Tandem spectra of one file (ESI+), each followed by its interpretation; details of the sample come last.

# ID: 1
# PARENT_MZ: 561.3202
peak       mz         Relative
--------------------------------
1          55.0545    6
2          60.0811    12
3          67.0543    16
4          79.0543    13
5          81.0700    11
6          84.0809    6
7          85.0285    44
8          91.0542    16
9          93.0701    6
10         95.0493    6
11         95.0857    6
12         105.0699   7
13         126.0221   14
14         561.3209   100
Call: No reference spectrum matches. Tentative formulas, best first: C27H49N2O8S+ (score 0.22, explains 94%). By mass alone: 105.0699 C8H9+, 95.0857 C7H11+, 95.0493 C6H7O+, 93.0701 C7H9+, 91.0542 C7H7+, 85.0285 C4H5O2+, 84.0809 C5H10N+, 81.0700 C6H9+, 79.0543 C6H7+, 67.0543 C5H7+, 60.0811 C3H10N+, 55.0545 C4H7+. Possible markers: 91.0542 (benzyl or tropylium), 85.0285 (the acylcarnitine marker). It comes off at 7.5 min. CE 53.

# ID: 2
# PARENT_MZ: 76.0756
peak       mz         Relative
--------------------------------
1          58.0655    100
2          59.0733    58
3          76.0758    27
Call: [M+H]+ of C3H9NO; probably Trimethylamine N-oxide, C[N+](C)(C)[O-] or a near isomer. Class: Organonitrogen compounds. It comes off at 8.0 min. CE 53.
Assigned peaks: 58.0655 C3H8N+ (H2O lost) | 76.0758 C3H10NO+ precursor
Candidates for C3H9NO [M+H]+, with the chance of each: Trimethylamine N-oxide, C[N+](C)(C)[O-]: 0.45 | something else: 0.55

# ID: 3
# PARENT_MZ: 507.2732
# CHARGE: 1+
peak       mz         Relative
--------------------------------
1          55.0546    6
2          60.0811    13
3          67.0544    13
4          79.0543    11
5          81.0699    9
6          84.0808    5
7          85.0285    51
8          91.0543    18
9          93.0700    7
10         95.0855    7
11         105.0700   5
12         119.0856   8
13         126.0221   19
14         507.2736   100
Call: Ion formula probably C23H43N2O8S+. It comes off at 7.8 min. CE 53.
Assigned peaks: 55.0546 C4H7+ | 60.0811 C3H10N+ | 67.0544 C5H7+ | 79.0543 C6H7+ | 81.0699 C6H9+ | 84.0808 C5H10N+ | 85.0285 C4H5O2+ | 91.0543 C7H7+ | 93.0700 C7H9+ | 95.0855 C7H11+ | 105.0700 C8H9+ | 119.0856 C9H11+ | 126.0221 C2H8NO3S+ | 507.2736 C23H43N2O8S+ precursor

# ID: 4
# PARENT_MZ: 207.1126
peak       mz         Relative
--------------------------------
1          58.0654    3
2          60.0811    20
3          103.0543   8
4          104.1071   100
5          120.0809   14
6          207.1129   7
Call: Ion formula probably C11H15N2O2+. The spectrum may be mixed. It comes off at 8.0 min. CE 53.

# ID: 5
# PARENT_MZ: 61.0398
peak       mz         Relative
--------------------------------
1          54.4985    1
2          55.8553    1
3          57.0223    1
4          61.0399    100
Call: Ion formula probably CH5N2O+. May be an in-source fragment. It comes off at 7.5 min. CE 53.

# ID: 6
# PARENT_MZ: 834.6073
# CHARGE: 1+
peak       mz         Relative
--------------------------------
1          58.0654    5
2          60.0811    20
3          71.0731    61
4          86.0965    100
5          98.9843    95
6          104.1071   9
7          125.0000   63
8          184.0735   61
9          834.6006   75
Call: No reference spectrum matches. Formula: undetermined. By mass alone: 104.1071 C5H14NO+, 86.0965 C5H12N+, 60.0811 C3H10N+. It comes off at 8.1 min. CE 53.

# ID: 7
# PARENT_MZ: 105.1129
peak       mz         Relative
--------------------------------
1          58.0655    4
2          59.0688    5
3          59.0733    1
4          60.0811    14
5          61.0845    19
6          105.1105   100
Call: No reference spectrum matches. Formula: undetermined. By mass alone: 60.0811 C3H10N+, 58.0655 C3H8N+. It comes off at 7.9 min. CE 53.

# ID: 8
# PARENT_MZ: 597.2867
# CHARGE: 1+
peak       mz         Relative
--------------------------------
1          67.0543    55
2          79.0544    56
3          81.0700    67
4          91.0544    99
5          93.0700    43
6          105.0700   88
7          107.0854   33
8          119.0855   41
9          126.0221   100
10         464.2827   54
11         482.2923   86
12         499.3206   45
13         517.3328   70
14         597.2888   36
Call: [M+NH4]+ of C26H45NO9S2; probably Taurochenodeoxycholic acid 3-sulfate, CC(CCC(=O)NCCS(=O)(=O)O)C1CCC2C3C(O)CC4CC(OS(=O)(=O)O)CCC4(C)C3CCC12C or a near isomer. Class: Steroids and steroid derivatives. It comes off at 8.0 min. CE 53.
Assigned peaks: 67.0543 C5H7+ | 79.0544 C6H7+ | 81.0700 C6H9+ | 91.0544 C7H7+ | 93.0700 C7H9+ | 105.0700 C8H9+ | 107.0854 C8H11+ | 119.0855 C9H11+ | 126.0221 C2H8NO3S+ | 499.3206 C26H47N2O5S+ (H2O4S lost) | 597.2888 C26H49N2O9S2+ precursor
Candidates for C26H45NO9S2 [M+NH4]+, with the chance of each: Taurochenodeoxycholic acid 3-sulfate, CC(CCC(=O)NCCS(=O)(=O)O)C1CCC2C3C(O)CC4CC(OS(=O)(=O)O)CCC4(C)C3CCC12C: 0.23 | Taurochenodeoxycholic acid 7-sulfate, CC(CCC(=O)NCCS(=O)(=O)O)C1CCC2C3C(OS(=O)(=O)O)CC4CC(O)CCC4(C)C3CCC12C: 0.12 | taurodeoxycholic acid 3-sulfate, CC(CCC(=O)NCCS(=O)(=O)O)C1CCC2C3CCC4CC(OS(=O)(=O)O)CCC4(C)C3CC(O)C12C: 0.09 | something else: 0.56

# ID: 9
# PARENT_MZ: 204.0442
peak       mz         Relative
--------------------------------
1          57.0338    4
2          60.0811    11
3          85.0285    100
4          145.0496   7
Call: Ion formula C14H6NO+; adduct and structure open. May be an in-source fragment. Some main peaks are unassigned, so the spectrum may be mixed. The spectrum may be mixed. It comes off at 7.6 min. CE 53.

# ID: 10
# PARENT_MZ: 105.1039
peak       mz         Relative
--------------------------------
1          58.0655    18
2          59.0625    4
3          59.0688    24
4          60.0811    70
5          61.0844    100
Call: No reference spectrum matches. Formula: undetermined. By mass alone: 60.0811 C3H10N+, 58.0655 C3H8N+. The spectrum may be mixed. It comes off at 7.8 min. CE 53.

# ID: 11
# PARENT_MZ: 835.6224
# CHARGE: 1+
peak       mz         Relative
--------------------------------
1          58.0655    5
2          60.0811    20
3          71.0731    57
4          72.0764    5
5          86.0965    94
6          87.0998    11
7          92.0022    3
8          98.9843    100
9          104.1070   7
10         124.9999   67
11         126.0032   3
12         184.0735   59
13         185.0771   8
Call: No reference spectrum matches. Formula: undetermined. By mass alone: 104.1070 C5H14NO+, 86.0965 C5H12N+, 60.0811 C3H10N+. It comes off at 8.1 min. CE 53.

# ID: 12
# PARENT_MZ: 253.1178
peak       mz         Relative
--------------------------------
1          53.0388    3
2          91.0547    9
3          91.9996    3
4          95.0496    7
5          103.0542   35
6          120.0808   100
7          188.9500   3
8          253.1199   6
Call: [M+H]+ of C12H16N2O4; probably H-Phe-Ser-OH, NC(Cc1ccccc1)C(=O)NC(CO)C(=O)O or a near isomer. Class: Carboxylic acids and derivatives. It comes off at 10.1 min. CE 53.
Assigned peaks: 91.0547 C7H7+ | 95.0496 C6H7O+ | 103.0542 C8H7+ | 120.0808 C8H10N+ | 253.1199 C12H17N2O4+ precursor
Candidates for C12H16N2O4 [M+H]+, with the chance of each: H-Phe-Ser-OH, NC(Cc1ccccc1)C(=O)NC(CO)C(=O)O: 0.73 | something else: 0.27

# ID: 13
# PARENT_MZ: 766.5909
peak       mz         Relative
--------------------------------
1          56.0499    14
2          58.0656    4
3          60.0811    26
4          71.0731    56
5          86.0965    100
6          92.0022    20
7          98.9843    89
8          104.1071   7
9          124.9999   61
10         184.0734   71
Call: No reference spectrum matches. Formula: undetermined. By mass alone: 104.1071 C5H14NO+, 86.0965 C5H12N+, 60.0811 C3H10N+, 56.0499 C3H6N+. It comes off at 8.2 min. CE 53.

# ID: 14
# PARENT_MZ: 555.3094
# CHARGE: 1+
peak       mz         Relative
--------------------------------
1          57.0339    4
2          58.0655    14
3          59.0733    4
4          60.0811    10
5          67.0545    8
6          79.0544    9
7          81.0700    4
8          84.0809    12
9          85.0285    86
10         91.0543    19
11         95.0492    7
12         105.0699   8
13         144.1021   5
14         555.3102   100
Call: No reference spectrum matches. Formula: undetermined. By mass alone: 144.1021 C7H14NO2+, 105.0699 C8H9+, 95.0492 C6H7O+, 91.0543 C7H7+, 85.0285 C4H5O2+, 84.0809 C5H10N+, 79.0544 C6H7+, 67.0545 C5H7+, 60.0811 C3H10N+, 58.0655 C3H8N+, 57.0339 C3H5O+. Possible markers: 91.0543 (benzyl or tropylium), 85.0285 (the acylcarnitine marker). It comes off at 8.7 min. CE 53.

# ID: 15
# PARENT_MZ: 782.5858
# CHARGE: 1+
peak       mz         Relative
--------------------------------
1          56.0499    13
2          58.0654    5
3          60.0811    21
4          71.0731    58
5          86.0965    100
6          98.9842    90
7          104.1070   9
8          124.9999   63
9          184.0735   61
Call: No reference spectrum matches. Formula: undetermined. By mass alone: 104.1070 C5H14NO+, 86.0965 C5H12N+, 60.0811 C3H10N+, 58.0654 C3H8N+, 56.0499 C3H6N+. It comes off at 8.1 min. CE 53.

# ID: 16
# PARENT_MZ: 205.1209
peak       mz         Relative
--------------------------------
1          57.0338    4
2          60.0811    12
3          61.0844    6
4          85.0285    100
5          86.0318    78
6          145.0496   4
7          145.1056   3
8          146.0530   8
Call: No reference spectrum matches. Formula: undetermined. By mass alone: 85.0285 C4H5O2+, 60.0811 C3H10N+. Possible markers: 85.0285 (the acylcarnitine marker). The spectrum may be mixed. It comes off at 7.5 min. CE 53.

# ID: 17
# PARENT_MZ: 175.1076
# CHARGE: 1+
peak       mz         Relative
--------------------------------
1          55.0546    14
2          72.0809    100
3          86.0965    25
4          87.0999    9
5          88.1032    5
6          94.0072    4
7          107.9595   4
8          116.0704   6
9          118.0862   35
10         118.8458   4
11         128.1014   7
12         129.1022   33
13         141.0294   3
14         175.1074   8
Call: [M+H]+ of C7H14N2O3; probably Gly-Val, CC(C)C(NC(=O)CN)C(=O)O or a near isomer. Class: Carboxylic acids and derivatives. It comes off at 10.4 min. CE 53.
Assigned peaks: 55.0546 C4H7+ | 72.0809 C4H10N+ | 86.0965 C5H12N+ (C2H3NO3 lost) | 116.0704 C5H10NO2+ (C2H5NO lost) | 118.0862 C5H12NO2+ (C2H3NO lost) | 129.1022 C6H13N2O+ (CH2O2 lost) | 175.1074 C7H15N2O3+ precursor
Candidates for C7H14N2O3 [M+H]+, with the chance of each: Gly-Val, CC(C)C(NC(=O)CN)C(=O)O: 0.78 | something else: 0.22

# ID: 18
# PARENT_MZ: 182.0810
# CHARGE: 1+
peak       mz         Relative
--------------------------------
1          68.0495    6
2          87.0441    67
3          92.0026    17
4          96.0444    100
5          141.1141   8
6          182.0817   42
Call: Ion formula probably C9H12NO3+. It comes off at 7.7 min. CE 53.
Assigned peaks: 68.0495 C4H6N+ | 87.0441 C4H7O2+ (C5H5NO lost) | 96.0444 C5H6NO+ (C4H6O2 lost) | 182.0817 C9H12NO3+ precursor
Candidates for C9H11NO3 [M+H]+, with the chance of each: 4-pyridin-3-yloxybutanoic acid, O=C(O)CCCOc1cccnc1: 0.11 | something else: 0.89

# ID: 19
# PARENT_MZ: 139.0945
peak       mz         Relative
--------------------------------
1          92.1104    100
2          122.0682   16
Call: Ion formula probably C8H12NO+. What was isolated is the M+1 isotope of that ion. The spectrum may be mixed. It comes off at 8.6 min. CE 53.

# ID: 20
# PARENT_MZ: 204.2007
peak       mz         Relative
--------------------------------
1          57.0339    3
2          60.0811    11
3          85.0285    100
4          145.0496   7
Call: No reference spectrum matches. Formula: undetermined. The spectrum may be mixed. It comes off at 7.6 min. CE 53.

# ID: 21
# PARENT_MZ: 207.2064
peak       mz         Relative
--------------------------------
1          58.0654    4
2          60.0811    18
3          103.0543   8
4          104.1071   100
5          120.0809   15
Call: Ion formula probably C10H27N2O2+. It comes off at 7.9 min. CE 53.
Assigned peaks: 60.0811 C3H10N+ | 104.1071 C5H14NO+

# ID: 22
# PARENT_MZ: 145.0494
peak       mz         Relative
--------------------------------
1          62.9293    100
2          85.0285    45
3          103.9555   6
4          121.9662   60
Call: Ion formula probably C6H9O4+. Some main peaks are unassigned, so the spectrum may be mixed. The spectrum may be mixed. It comes off at 7.5 min. CE 53.

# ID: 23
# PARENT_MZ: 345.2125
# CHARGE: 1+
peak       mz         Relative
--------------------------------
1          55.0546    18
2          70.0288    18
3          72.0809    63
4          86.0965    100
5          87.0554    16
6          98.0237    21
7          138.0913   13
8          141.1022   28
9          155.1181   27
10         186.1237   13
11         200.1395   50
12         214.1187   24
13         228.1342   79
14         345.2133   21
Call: [M+H]+ of C15H28N4O5; a weak lead is Ile-Asn-Val, CCC(C)C(N)C(=O)NC(CC(N)=O)C(=O)NC(C(=O)O)C(C)C or something close to it. It comes off at 8.8 min. CE 53.
Assigned peaks: 55.0546 C4H7+ | 70.0288 C3H4NO+ | 72.0809 C4H10N+ | 86.0965 C5H12N+ | 87.0554 C3H7N2O+ | 98.0237 C4H4NO2+ | 138.0913 C8H12NO+ | 141.1022 C7H13N2O+ | 155.1181 C8H15N2O+ | 186.1237 C8H16N3O2+ | 200.1395 C9H18N3O2+ | 214.1187 C9H16N3O3+ | 228.1342 C10H18N3O3+ | 345.2133 C15H29N4O5+ precursor
Candidates for C15H28N4O5 [M+H]+, with the chance of each: Ile-Asn-Val, CCC(C)C(N)C(=O)NC(CC(N)=O)C(=O)NC(C(=O)O)C(C)C: 0.38 | Leu-Asn-Val, CC(C)CC(N)C(=O)NC(CC(N)=O)C(=O)NC(C(=O)O)C(C)C: 0.07 | something else: 0.55

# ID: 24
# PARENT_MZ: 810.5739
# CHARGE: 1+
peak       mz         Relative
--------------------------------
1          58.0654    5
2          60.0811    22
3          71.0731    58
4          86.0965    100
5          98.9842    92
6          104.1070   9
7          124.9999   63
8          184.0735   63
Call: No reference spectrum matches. Formula: undetermined. By mass alone: 104.1070 C5H14NO+, 86.0965 C5H12N+, 60.0811 C3H10N+. The spectrum may be mixed. It comes off at 8.1 min. CE 53.

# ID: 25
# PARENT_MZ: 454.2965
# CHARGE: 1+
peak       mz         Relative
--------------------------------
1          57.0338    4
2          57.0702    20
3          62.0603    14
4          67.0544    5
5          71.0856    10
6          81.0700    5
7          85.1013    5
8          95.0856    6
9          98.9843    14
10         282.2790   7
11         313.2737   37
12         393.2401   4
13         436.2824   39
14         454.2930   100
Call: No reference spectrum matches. Formula: undetermined. By mass alone: 95.0856 C7H11+, 85.1013 C6H13+, 81.0700 C6H9+, 71.0856 C5H11+, 67.0544 C5H7+, 62.0603 C2H8NO+, 57.0702 C4H9+, 57.0338 C3H5O+. It comes off at 7.8 min. CE 53.

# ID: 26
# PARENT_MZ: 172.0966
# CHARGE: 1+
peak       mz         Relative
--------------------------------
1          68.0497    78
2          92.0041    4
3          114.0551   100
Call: Ion C8H14NO3+, likely [M+H]+ of C8H13NO3; structure open. Class: Carboxylic acids and derivatives. It comes off at 9.0 min. CE 53.
Assigned peaks: 68.0497 C4H6N+ | 114.0551 C5H8NO2+ (C3H6O lost)
Candidates for C8H13NO3 [M+H]+, with the chance of each: CC(=O)CC1CCC(C(=O)O)N1 (in silico): 0.22 | something else: 0.78

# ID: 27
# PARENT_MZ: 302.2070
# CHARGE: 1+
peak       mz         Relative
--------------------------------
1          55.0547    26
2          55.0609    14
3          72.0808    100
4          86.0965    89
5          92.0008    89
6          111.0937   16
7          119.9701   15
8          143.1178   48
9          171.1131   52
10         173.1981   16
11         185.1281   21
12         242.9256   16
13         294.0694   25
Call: Ion C14H28N3O4+, likely [M+H]+ of C14H27N3O4; structure open. A better scan would help confirm this. It comes off at 8.3 min. CE 53.
Assigned peaks: 55.0547 C4H7+ | 72.0808 C4H10N+ | 86.0965 C5H12N+ | 92.0008 C4N2O+• | 143.1178 C7H15N2O+ | 171.1131 C8H15N2O2+ | 185.1281 C9H17N2O2+

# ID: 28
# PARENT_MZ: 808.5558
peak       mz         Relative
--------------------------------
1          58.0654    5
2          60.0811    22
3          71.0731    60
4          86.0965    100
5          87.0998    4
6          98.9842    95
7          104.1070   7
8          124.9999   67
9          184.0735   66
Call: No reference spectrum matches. Formula: undetermined. By mass alone: 104.1070 C5H14NO+, 86.0965 C5H12N+, 60.0811 C3H10N+, 58.0654 C3H8N+. The spectrum may be mixed. It comes off at 8.1 min. CE 53.

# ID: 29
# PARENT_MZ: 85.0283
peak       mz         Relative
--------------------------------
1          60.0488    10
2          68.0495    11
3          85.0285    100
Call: Ion formula C4H5O2+; adduct and structure open. May be an in-source fragment. It comes off at 7.5 min. CE 53.

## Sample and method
Sample origin: Mus musculus
MS platform: Thermo Q Exactive Orbitrap
Study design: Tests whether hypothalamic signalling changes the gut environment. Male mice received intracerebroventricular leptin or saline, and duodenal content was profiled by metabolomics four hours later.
Dose: 3 µg per mouse
Material: duodenum intestinal content
Treatment: intracerebroventricular leptin
Time: 4 h after injection
Run details: sample source: Intestinal content
Project: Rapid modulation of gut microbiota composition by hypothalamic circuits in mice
